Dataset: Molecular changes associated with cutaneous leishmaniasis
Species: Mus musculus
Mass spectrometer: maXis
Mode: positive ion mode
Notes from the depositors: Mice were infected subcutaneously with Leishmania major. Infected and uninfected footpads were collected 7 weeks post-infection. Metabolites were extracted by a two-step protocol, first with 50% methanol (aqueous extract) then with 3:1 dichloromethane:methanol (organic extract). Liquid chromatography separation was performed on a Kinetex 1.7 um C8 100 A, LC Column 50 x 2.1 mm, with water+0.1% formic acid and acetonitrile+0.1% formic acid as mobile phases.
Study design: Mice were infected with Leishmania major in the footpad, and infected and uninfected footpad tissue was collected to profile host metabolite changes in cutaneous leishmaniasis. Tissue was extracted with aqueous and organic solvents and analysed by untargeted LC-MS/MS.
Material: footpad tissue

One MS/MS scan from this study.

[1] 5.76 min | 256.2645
mz 76.933 intensity 3
mz 84.076 intensity 4
mz 88.075 intensity 25 (C4H10NO+)
mz 102.090 intensity 12 (C5H12NO+)
mz 118.966 intensity 3
mz 122.108 intensity 3
mz 144.139 intensity 4 (C8H18NO+)
mz 145.098 intensity 4
mz 172.116 intensity 4
mz 256.264 intensity 100 (C16H34NO+ precursor)
Ion C16H34NO+, likely [M+H]+ of C16H33NO; structure open. Estimated probability 0.88.
Chance of each structure for C16H33NO [M+H]+: Palmitamide, CCCCCCCCCCCCCCCC(N)=O, p=16%; N-tetradecylacetamide, CCCCCCCCCCCCCCNC(C)=O, p=7%; 6-methyl-N-octylheptanamide, CCCCCCCCNC(=O)CCCCC(C)C, p=3%; not listed, p=74%
